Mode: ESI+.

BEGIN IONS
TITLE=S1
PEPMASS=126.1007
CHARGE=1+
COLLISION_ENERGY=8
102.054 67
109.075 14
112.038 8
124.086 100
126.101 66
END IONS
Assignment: Neutral losses: NH3 to 109.075. Fragments with one fitting formula: 124.086 C6H10N3+, 109.075 C6H9N2+. Formula: undetermined. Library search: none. RT = 7.3 min

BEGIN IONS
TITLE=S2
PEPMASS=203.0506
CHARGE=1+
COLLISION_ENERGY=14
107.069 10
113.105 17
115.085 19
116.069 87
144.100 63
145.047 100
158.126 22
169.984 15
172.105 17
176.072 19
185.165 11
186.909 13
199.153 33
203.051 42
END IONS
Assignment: Fragments with one fitting formula: 107.069 C4H11O3+. Formula: undetermined. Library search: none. RT = 6.8 min

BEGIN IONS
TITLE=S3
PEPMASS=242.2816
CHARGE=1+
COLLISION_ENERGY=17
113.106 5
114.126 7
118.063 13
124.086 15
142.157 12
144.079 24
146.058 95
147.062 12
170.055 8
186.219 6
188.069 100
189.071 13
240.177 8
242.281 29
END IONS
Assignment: Fragments with one fitting formula: 142.157 C9H20N+, 114.126 C7H16N+. Formula: undetermined. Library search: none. RT = 4.7 min

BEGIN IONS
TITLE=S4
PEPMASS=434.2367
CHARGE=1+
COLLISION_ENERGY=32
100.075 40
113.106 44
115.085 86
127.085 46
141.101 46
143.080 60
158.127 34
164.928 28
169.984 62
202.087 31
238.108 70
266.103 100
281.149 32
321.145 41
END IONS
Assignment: Fragments with one fitting formula: 158.127 C7H16N3O+, 143.080 C6H11N2O2+, 115.085 C5H11N2O+, 113.106 C6H13N2+. Formula: undetermined. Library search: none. RT = 6.9 min

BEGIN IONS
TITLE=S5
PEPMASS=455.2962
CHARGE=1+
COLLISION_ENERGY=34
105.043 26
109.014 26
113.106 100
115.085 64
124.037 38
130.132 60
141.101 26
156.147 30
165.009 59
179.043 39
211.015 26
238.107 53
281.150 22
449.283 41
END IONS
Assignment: Fragments with one fitting formula: 156.147 C8H18N3+, 130.132 C6H16N3+, 115.085 C5H11N2O+, 113.106 C6H13N2+, 105.043 C6H5N2+. Formula: undetermined. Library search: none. RT = 5.7 min

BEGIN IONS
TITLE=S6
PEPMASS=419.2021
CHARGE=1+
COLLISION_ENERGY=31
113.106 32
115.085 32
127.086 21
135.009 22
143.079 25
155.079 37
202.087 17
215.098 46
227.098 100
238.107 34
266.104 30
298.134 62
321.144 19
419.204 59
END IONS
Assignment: Fragments with one fitting formula: 127.086 C6H11N2O+, 115.085 C5H11N2O+, 113.106 C6H13N2+. Formula: undetermined. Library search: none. RT = 6.8 min

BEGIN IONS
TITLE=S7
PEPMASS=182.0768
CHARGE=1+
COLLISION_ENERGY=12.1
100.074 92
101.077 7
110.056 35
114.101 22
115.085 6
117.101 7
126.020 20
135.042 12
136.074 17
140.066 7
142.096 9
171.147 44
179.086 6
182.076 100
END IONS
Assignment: Best ion formula, uncertain: C7H13NNaO3+. This ion alone may not settle the call. RT = 6.8 min.
Peaks:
100.074 = C5H10NO+ (loss of C2H3NaO2)
110.056 = C4H9NNaO+ (loss of C3H4O2)
182.076 = precursor

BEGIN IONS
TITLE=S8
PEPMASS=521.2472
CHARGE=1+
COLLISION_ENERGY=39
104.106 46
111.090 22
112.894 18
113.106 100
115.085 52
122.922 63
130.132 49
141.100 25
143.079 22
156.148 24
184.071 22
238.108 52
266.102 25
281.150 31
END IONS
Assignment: Fragments with one fitting formula: 156.148 C8H18N3+, 115.085 C5H11N2O+, 113.106 C6H13N2+, 104.106 C5H14NO+. Formula: undetermined. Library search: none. RT = 5.2 min

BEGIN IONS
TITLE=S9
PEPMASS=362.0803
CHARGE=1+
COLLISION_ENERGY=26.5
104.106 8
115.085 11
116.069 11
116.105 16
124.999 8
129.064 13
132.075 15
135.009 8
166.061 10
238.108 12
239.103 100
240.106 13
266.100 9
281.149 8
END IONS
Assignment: Fragments with one fitting formula: 116.069 C5H10NO2+, 115.085 C5H11N2O+, 104.106 C5H14NO+. Formula: undetermined. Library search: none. RT = 7.5 min

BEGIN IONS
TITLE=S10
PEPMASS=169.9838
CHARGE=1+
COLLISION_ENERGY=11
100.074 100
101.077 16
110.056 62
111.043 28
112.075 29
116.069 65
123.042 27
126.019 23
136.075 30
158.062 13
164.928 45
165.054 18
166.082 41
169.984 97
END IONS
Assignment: Formula: undetermined. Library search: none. RT = 6.8 min

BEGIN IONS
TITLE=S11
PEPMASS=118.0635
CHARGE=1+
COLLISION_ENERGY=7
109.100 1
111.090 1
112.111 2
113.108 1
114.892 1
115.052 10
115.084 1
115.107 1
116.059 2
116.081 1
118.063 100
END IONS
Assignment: The ion is C8H8N+. Possibly formed in the source. RT = 4.8 min

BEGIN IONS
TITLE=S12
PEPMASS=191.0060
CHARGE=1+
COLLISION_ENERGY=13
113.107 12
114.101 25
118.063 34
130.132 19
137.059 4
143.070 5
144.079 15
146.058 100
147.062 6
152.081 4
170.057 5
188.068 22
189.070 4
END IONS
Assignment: Formula: undetermined. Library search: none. RT = 5.1 min

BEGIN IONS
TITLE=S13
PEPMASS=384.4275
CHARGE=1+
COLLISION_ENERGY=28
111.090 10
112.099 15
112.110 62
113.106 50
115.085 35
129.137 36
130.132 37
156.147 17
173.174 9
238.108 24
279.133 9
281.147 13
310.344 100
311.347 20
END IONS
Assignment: Fragments with one fitting formula: 130.132 C6H16N3+, 129.137 C7H17N2+, 115.085 C5H11N2O+, 113.106 C6H13N2+, 112.110 C7H14N+, 111.090 C6H11N2+. Candidate ion formulas, none certain: C24H54N3+ 0.26. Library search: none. RT = 5.9 min

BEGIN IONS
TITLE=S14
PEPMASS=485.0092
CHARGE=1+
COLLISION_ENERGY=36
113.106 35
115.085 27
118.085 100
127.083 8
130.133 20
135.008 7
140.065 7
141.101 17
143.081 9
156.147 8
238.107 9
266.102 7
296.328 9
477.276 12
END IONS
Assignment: Fragments with one fitting formula: 156.147 C8H18N3+, 141.101 C7H13N2O+, 130.133 C6H16N3+, 118.085 C5H12NO2+, 115.085 C5H11N2O+, 113.106 C6H13N2+. Formula: undetermined. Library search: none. RT = 5.8 min

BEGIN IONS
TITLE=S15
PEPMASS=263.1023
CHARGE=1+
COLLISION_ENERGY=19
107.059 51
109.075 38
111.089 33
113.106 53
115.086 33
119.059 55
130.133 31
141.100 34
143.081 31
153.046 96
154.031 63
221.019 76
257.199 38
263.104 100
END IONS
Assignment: Fragments with one fitting formula: 130.133 C6H16N3+, 119.059 C7H7N2+, 115.086 C5H11N2O+, 109.075 C6H9N2+, 107.059 C6H7N2+. Formula: undetermined. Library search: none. RT = 4.5 min

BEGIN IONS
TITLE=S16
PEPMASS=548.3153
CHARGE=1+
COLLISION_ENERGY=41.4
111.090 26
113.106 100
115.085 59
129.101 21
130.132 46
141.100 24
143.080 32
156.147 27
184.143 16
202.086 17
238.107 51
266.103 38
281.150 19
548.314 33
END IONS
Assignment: Fragments with one fitting formula: 156.147 C8H18N3+, 143.080 C6H11N2O2+, 130.132 C6H16N3+, 115.085 C5H11N2O+, 113.106 C6H13N2+. Formula: undetermined. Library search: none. RT = 5.3 min

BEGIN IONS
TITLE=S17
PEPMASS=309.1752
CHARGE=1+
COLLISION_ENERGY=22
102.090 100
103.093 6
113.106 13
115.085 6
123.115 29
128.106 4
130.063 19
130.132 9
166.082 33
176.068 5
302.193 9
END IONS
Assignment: Fragments with one fitting formula: 130.132 C6H16N3+, 123.115 C9H15+, 115.085 C5H11N2O+, 113.106 C6H13N2+. Candidate ion formulas, none certain: C11H25N4O6+ 0.14. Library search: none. RT = 5.6 min

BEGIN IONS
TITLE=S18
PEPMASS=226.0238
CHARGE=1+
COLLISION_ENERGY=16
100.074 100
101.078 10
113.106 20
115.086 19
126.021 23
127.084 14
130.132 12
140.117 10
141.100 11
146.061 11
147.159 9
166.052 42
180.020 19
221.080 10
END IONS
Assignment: The ion is C11H9KNO2+. This ion alone may not settle the call. Some main peaks are unassigned, so the spectrum may be mixed. RT = 4.8 min

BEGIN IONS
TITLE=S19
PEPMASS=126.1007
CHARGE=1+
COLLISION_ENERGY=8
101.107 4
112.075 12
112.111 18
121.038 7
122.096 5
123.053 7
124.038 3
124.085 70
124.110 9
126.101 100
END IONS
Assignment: Fragments with one fitting formula: 124.085 C6H10N3+. Formula: undetermined. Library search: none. RT = 4.6 min

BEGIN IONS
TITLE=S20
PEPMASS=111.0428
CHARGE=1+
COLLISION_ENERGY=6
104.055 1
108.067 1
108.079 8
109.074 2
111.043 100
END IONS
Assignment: Best ion formula, uncertain: C6H7O2+. Possibly formed in the source. RT = 4.7 min

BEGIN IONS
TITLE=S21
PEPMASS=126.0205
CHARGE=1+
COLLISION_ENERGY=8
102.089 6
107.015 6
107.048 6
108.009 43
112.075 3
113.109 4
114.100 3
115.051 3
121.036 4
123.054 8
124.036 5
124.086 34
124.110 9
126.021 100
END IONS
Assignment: Neutral losses: H2O to 108.009. Formula: undetermined. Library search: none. RT = 6.9 min

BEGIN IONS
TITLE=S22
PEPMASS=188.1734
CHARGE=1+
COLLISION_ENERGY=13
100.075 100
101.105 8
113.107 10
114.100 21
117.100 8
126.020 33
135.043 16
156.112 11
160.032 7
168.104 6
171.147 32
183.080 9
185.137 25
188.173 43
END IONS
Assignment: Best ion formula, uncertain: C9H22N3O+. The call may need more than this one scan. RT = 6.8 min.
Peaks:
100.075 = C5H10NO+ (loss of C4H12N2)
113.107 = C6H13N2+ (loss of C3H9NO)
171.147 = C9H19N2O+ (loss of NH3)
188.173 = precursor
Structure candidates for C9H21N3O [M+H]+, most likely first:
N1-Acetylspermidine, CC(=O)NCCCNCCCCN: 0.24
none of these: 0.76

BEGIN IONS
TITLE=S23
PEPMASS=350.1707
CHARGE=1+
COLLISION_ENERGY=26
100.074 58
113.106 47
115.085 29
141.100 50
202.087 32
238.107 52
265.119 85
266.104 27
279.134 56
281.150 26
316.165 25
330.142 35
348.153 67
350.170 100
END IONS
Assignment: Fragments with one fitting formula: 115.085 C5H11N2O+, 113.106 C6H13N2+. Formula: undetermined. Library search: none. RT = 6.8 min

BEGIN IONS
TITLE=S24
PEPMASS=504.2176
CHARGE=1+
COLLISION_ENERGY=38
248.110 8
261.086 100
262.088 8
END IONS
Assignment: Candidate ion formulas, none certain: C18H38N3O11S+ 0.34. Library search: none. RT = 7.9 min

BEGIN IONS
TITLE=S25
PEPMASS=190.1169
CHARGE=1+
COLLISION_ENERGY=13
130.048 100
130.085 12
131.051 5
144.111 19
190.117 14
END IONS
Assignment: Likely formula C7H15N3O3 ([M+H]+, ion C7H16N3O3+). RT = 7.4 min.
Peaks:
130.048 = C5H8NO3+ (loss of C2H8N2)
130.085 = C6H12NO2+ (loss of CH4N2O)
144.111 = C6H14N3O+ (loss of CH2O2)
190.117 = precursor

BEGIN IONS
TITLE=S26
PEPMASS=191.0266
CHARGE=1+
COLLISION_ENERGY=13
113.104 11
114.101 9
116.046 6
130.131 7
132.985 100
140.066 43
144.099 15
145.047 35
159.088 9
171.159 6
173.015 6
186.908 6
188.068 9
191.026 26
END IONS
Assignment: Formula: undetermined. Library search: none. RT = 6.4 min

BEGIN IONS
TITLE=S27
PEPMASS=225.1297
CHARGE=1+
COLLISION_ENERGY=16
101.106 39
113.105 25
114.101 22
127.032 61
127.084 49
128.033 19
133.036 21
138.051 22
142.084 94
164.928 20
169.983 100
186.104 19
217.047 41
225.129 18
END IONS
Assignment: Best ion formula, uncertain: C8H18N4NaO2+. This ion alone may not settle the call. Some main peaks are unassigned, so the spectrum may be mixed. RT = 6.8 min

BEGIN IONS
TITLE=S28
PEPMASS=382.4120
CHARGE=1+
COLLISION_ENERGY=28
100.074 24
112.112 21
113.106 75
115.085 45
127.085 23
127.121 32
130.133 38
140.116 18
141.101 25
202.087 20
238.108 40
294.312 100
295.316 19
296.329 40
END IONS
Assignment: Fragments with one fitting formula: 130.133 C6H16N3+, 127.121 C7H15N2+, 115.085 C5H11N2O+, 113.106 C6H13N2+, 112.112 C7H14N+. Formula: undetermined. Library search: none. RT = 4.7 min

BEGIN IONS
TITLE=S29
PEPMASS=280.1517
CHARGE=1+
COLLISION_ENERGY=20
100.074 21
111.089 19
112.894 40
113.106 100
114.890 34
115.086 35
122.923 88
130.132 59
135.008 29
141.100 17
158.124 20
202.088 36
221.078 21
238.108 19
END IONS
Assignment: Neutral losses: C3H9N to 221.078. Fragments with one fitting formula: 130.132 C6H16N3+, 115.086 C5H11N2O+, 113.106 C6H13N2+. Formula: undetermined. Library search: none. RT = 5.2 min

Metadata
Organism: Homo sapiens
Acquired on: Agilent 6550 QTOF
Method: HILIC positive mode
Material: follicular fluid
Run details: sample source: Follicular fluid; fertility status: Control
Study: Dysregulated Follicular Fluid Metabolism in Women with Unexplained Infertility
